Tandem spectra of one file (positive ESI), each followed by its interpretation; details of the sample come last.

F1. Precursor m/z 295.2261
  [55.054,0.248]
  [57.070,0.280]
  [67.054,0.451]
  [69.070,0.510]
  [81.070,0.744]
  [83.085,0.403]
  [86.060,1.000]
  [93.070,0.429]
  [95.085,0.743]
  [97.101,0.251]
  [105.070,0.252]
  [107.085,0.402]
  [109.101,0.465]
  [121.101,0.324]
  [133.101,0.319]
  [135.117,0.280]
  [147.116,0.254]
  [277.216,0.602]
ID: Mass differences fit H2O to 277.216. Peaks explained: 277.216 C18H29O2+, 109.101 C8H13+, 95.085 C7H11+, 81.070 C6H9+, 69.070 C5H9+, 67.054 C5H7+. The ion is C18H31O3+. Observed at 6.2 min.

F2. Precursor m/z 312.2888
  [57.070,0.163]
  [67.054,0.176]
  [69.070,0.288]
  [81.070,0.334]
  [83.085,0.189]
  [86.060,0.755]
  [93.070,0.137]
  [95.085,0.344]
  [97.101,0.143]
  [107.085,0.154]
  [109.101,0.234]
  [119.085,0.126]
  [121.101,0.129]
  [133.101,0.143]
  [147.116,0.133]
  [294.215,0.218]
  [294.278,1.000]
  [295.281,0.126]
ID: Mass differences fit H2O to 294.278. Assigned ions: 294.278 C19H36NO+, 86.060 C4H8NO+. A weak lead: SPB 19:2;O2, C19H37NO2, [M+H]+. Observed at 6.3 min.

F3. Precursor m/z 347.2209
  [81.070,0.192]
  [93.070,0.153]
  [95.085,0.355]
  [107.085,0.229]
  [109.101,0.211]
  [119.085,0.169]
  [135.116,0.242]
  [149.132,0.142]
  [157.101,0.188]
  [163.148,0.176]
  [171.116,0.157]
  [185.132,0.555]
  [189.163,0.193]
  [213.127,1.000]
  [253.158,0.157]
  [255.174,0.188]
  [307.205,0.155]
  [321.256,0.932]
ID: Peaks explained: 213.127 C15H17O+, 185.132 C14H17+, 135.116 C10H15+, 95.085 C7H11+. Likely formula C21H30O4 ([M+H]+, ion C21H31O4+). Observed at 6.3 min.
Candidates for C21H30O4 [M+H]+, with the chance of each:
Methyl 7,15-dihydroxydehydroabietate, COC(=O)C1(C)CCCC2(C)c3ccc(C(C)(C)O)cc3C(O)CC12: 11%
COC(=O)C1(C)CCCC2(C)c3ccc(C(C)(C)OO)cc3CCC12: 3%
none of these: 86%

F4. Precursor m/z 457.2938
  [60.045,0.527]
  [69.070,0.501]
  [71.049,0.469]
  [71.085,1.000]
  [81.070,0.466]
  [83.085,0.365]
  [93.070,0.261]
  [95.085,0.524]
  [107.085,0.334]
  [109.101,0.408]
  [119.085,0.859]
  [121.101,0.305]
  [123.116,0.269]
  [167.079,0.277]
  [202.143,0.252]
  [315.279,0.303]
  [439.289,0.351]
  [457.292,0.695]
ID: Fragments with one fitting formula: 119.085 C9H11+, 109.101 C8H13+, 95.085 C7H11+, 81.070 C6H9+, 71.085 C5H11+, 71.049 C4H7O+, 69.070 C5H9+, 60.045 C2H6NO+. Formula: undetermined. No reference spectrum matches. Observed at 6.3 min.

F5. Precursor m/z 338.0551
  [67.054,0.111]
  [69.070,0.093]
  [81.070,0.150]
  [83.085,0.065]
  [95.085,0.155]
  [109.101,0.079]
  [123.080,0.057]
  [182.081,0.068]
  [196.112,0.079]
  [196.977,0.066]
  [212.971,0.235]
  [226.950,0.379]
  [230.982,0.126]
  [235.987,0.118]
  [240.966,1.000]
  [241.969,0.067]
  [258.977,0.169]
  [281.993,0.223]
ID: Reads as inorganic or metal-containing ion. Observed at 6.3 min.

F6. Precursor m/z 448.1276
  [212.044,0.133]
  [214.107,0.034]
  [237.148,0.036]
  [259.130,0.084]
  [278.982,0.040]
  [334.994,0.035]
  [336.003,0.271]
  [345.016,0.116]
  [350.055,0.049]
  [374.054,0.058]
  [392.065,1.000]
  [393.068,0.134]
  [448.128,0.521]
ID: Reads as metal adduct ion. Observed at 6.3 min.

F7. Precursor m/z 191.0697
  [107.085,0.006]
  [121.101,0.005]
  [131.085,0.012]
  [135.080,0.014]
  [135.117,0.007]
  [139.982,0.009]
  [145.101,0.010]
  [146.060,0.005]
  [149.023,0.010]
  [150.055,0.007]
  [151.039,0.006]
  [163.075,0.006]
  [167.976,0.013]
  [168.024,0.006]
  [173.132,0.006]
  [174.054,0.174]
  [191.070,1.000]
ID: Probably not a sample metabolite as such: calcium adduct ion, CaC5H15N2O3+. Observed at 6.4 min.

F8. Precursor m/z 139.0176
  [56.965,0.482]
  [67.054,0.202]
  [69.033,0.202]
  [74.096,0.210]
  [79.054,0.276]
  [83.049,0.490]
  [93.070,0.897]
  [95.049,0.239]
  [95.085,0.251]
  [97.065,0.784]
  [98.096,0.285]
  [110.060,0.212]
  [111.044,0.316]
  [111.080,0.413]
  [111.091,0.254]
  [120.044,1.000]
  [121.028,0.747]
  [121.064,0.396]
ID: Probably not a sample metabolite as such: calcium adduct ion, CaC4H7N2O+. This scan alone may not settle the call. Observed at 6.4 min.

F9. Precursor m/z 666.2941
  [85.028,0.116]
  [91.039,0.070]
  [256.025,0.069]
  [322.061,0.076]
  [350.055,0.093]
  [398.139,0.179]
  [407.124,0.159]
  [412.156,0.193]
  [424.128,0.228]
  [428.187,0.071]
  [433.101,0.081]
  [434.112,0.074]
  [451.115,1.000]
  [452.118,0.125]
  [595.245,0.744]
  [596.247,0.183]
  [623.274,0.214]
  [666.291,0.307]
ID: Fragments with one fitting formula: 91.039 C3H7O3+, 85.028 C4H5O2+. Formula: undetermined. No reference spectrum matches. Observed at 6.4 min.

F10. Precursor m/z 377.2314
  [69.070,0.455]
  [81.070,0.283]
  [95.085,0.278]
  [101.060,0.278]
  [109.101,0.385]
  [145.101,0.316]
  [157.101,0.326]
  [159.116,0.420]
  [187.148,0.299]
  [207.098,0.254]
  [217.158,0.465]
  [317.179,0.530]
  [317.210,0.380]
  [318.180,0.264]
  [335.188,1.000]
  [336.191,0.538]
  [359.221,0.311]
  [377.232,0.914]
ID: Mass differences fit H2O to 359.221, C2H4O2 to 317.210. Fragment formulas: 217.158 C15H21O+, 159.116 C12H15+, 69.070 C5H9+. Likely formula C22H32O5 ([M+H]+, ion C22H33O5+). Observed at 6.4 min.
Candidates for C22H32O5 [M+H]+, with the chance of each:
CC(=O)OC1OC(=O)C2CCC3C4(C)CCCC(C)(C)C4CCC3(C=O)C12: 4%
C=C(C1C2OC(=O)CC1C(OC(C)=O)O2)C1CCC2C(C)(C)CCCC12C: 4%
norrisolide, C=C(C1C(OC(C)=O)OC2OC(=O)CC21)C1CCC2C(C)(C)CCCC12C: 4%
none of these: 88%

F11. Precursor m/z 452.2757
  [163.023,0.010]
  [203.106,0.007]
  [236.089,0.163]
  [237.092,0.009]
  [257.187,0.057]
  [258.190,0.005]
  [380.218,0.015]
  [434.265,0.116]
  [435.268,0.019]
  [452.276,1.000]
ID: Mass differences fit H2O to 434.265. Tentatively Antibiotic PF 1052, CCC(C)C1C(=O)C(=C(O)C2C3C(C)CC(C)CC3C=CC2C2(C)OC2C)C(=O)N1C or a related isomer (C26H39NO4, [M+Na]+). Observed at 6.4 min.
Candidates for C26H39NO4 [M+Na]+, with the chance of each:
Antibiotic PF 1052, CCC(C)C1C(=O)C(=C(O)C2C3C(C)CC(C)CC3C=CC2C2(C)OC2C)C(=O)N1C: 54%
C=C(C(C)O)C1C=CC2CC(C)CC(C)C2C1C(O)=C1C(=O)C(C(C)CC)N(C)C1=O: 4%
Trichobotrysin A, CCC(C)C1C(=O)C(=C(O)C2C3C(C)CCCC3C=C(C)C2C2(C)OC2C)C(=O)N1C: 4%
none of these: 38%

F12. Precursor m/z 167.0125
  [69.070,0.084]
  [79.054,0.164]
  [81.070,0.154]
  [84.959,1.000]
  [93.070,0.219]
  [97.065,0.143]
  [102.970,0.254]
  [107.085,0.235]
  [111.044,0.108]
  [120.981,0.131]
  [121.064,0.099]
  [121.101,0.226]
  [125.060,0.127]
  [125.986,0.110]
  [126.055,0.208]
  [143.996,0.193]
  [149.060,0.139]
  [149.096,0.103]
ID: Reads as inorganic or metal-containing ion. This scan alone may not settle the call. Observed at 6.4 min.

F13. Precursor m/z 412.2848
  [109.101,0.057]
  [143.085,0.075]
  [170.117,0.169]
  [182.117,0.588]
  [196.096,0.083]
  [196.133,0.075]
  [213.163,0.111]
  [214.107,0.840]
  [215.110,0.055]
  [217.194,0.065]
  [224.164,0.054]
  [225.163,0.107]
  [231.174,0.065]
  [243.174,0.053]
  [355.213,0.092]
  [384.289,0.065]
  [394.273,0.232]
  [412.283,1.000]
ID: Peaks explained: 394.273 C26H36NO2+, 225.163 C17H21+, 213.163 C16H21+, 196.096 C10H14NO3+, 182.117 C10H16NO2+, 170.117 C9H16NO2+. The ion is C26H38NO3+. Class: Prenol lipids. Observed at 6.4 min.

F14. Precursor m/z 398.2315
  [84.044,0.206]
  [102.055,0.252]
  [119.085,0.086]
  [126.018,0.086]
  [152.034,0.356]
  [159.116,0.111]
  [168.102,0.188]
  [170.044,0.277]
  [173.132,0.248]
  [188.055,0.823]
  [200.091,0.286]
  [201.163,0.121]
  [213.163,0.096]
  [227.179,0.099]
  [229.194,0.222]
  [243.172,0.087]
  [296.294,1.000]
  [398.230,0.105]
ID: Fragments: 200.091 C9H14NO4+, 170.044 C7H8NO4+, 152.034 C7H6NO3+. Likely formula C24H31NO4 ([M+H]+, ion C24H32NO4+). Observed at 6.4 min.
Candidates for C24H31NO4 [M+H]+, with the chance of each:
Altercrasin E, CC=CC1C=C2C=CC3CC(C)CCC3C2(C)C(=O)C12C(=O)NC(C(C)O)C2=O: 15%
CC=CC=CC1C=CC2CC(C)C=CC2C1(C)C(O)=C1C(=O)NC(C(C)O)C1=O (in silico): 10%
none of these: 75%

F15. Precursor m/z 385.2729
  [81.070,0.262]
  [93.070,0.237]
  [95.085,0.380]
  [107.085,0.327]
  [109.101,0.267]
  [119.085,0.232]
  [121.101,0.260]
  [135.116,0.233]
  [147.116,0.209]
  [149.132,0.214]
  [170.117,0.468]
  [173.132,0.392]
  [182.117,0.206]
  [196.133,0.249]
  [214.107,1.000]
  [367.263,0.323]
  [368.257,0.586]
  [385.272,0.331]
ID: Mass differences fit H2O to 367.263. Fragment formulas: 367.263 C25H35O2+, 173.132 C13H17+, 107.085 C8H11+, 95.085 C7H11+. The ion is C25H37O3+. Observed at 6.5 min.

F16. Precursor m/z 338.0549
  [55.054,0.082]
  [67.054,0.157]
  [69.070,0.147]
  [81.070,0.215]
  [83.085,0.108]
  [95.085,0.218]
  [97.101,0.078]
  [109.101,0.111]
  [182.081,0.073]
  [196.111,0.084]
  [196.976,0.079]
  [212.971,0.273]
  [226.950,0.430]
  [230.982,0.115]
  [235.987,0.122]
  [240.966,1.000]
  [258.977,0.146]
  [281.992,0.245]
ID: Reads as inorganic or metal-containing ion. Observed at 6.5 min.

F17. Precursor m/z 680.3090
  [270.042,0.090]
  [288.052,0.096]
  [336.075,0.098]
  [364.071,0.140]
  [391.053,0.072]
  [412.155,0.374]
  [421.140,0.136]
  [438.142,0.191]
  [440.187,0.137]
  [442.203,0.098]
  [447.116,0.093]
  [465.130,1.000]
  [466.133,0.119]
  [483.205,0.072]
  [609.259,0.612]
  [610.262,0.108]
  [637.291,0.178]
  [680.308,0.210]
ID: Tentative formulas, best first: C34H50NO11S+ (score 0.09, explains 92%). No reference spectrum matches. Observed at 6.5 min.

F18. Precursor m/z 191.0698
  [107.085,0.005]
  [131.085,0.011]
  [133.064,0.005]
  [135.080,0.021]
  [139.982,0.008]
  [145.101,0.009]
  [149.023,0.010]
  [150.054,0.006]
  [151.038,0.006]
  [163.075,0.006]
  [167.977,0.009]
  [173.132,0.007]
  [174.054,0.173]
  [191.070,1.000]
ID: Ion formula probably C11H11O3+. This scan alone may not settle the call. Observed at 6.5 min.

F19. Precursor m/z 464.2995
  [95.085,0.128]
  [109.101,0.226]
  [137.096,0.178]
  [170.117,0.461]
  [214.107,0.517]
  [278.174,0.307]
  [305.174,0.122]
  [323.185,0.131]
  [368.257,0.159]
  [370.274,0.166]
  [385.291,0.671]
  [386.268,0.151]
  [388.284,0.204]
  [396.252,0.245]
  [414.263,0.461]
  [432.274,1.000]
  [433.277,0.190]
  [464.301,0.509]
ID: Mass differences fit CH4O to 432.274. Fragment formulas: 432.274 C25H38NO5+, 214.107 C10H16NO4+. Likely formula C26H41NO6 ([M+H]+, ion C26H42NO6+). Observed at 6.6 min.

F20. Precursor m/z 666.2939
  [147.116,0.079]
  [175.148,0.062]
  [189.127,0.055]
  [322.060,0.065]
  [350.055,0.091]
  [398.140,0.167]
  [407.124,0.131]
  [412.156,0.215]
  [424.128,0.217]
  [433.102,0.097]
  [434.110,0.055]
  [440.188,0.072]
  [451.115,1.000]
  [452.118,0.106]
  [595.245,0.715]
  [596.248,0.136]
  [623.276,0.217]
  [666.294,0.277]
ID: Fragments with one fitting formula: 147.116 C11H15+. Formula: undetermined. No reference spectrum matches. Observed at 6.6 min.

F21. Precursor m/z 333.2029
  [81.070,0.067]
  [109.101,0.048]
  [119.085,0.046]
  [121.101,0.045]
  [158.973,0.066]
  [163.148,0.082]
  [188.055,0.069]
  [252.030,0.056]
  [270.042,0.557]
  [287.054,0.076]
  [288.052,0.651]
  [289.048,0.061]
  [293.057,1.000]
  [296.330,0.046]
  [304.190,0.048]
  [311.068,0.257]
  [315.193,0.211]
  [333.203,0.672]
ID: Mass differences fit H2O to 315.193. Main product ions: 315.193 C18H28NaO3+, 163.148 C12H19+, 109.101 C8H13+, 81.070 C6H9+. Ion formula probably C18H30NaO4+. Some main peaks are unassigned, so the spectrum may be mixed. Observed at 6.6 min.

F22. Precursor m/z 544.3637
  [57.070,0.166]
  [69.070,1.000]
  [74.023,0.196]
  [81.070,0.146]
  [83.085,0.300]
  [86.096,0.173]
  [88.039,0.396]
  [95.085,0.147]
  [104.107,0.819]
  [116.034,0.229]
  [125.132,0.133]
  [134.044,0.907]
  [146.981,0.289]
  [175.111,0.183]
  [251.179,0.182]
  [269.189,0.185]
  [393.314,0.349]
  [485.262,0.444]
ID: Fragments with one fitting formula: 116.034 C4H6NO3+, 104.107 C5H14NO+, 88.039 C3H6NO2+, 86.096 C5H12N+, 83.085 C6H11+, 74.023 C2H4NO2+, 69.070 C5H9+, 57.070 C4H9+. Commonly read as 104.107 (choline), 86.096 (leucine or isoleucine immonium), though other structures fit. Tentative formulas, best first: C29H54NO6S+ (score 0.10, explains 89%). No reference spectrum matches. Observed at 6.6 min.

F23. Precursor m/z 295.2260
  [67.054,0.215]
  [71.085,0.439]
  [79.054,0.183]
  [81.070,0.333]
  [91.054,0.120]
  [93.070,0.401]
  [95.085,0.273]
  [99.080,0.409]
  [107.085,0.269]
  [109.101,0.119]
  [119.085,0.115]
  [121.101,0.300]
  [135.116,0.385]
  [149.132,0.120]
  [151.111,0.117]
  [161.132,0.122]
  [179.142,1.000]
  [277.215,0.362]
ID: Mass differences fit H2O to 277.215. Fragment formulas: 179.142 C12H19O+, 99.080 C6H11O+, 71.085 C5H11+. A weak lead: FA 18:3;O, C18H30O3, [M+H]+. Observed at 6.7 min.

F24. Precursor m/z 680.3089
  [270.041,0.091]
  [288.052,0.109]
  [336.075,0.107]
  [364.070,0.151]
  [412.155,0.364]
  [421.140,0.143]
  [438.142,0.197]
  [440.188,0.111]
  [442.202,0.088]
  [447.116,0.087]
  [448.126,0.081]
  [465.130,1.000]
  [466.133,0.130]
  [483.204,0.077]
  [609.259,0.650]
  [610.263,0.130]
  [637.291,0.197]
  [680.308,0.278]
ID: Formula: undetermined. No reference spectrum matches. Observed at 6.7 min.

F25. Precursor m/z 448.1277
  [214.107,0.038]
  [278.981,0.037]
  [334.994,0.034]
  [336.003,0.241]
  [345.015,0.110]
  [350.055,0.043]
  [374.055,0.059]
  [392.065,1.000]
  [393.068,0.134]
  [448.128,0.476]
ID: Reads as metal adduct ion. Observed at 6.7 min.

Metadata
Organism: Alternaria
Mass spectrometer: Q Exactive
Sample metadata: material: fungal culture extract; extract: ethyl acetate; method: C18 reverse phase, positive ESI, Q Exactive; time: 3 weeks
Data set: Chemical and Genetic Fungal Diversity
Keywords: LCMS, ALTERNARIA
